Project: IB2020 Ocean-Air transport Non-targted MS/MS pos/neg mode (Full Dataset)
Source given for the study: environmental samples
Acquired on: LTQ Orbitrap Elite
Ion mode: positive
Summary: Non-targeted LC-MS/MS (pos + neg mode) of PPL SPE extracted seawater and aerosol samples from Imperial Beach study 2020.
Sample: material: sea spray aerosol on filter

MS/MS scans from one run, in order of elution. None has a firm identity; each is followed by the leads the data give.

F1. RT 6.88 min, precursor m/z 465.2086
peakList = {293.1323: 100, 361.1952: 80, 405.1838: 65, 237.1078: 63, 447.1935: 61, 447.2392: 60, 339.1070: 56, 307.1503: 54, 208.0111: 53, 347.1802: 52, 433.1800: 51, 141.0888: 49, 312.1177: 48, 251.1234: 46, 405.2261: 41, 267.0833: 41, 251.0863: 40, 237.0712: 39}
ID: Ion formula probably C22H34NaO9+. This scan alone may not settle the call.

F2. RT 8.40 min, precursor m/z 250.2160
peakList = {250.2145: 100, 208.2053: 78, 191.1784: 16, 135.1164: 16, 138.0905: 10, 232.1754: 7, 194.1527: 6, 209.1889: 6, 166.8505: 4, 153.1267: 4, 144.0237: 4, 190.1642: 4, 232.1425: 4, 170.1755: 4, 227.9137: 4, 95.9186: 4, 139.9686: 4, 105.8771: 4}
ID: Ion formula probably C16H28NO+.
Peak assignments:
  135.1164 = C10H15+
  138.0905 = C8H12NO+
  153.1267 = C10H17O+ (loss of C6H11N)
  191.1784 = C14H23+ (loss of C2H5NO)
  194.1527 = C12H20NO+ (loss of C4H8)
  208.2053 = C14H26N+ (loss of C2H2O)
  209.1889 = C14H25O+ (loss of C2H3N)
  250.2145 = C16H28NO+ (precursor)

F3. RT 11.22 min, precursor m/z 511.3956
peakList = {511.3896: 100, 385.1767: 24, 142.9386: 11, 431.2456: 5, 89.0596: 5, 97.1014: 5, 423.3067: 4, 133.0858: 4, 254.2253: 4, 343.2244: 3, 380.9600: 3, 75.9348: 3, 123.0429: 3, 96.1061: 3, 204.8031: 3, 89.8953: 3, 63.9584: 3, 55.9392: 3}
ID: By mass alone: 133.0858 C6H13O3+, 89.0596 C4H9O2+. Formula: undetermined. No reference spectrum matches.

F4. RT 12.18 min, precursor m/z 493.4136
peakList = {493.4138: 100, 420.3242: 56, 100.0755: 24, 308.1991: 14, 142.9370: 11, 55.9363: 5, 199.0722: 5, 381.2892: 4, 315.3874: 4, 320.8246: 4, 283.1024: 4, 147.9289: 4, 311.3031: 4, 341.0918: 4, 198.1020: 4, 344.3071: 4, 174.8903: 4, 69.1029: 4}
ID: Ranked ion formulas (unconfirmed): C33H53N2O+ (37% of fragment height). The first would be C33H52N2O as [M+H]+. Assuming C33H53N2O+: fragments: 420.3242 C29H42NO+, 381.2892 C25H37N2O+, 308.1991 C21H26NO+, 100.0755 C5H10NO+. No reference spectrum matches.
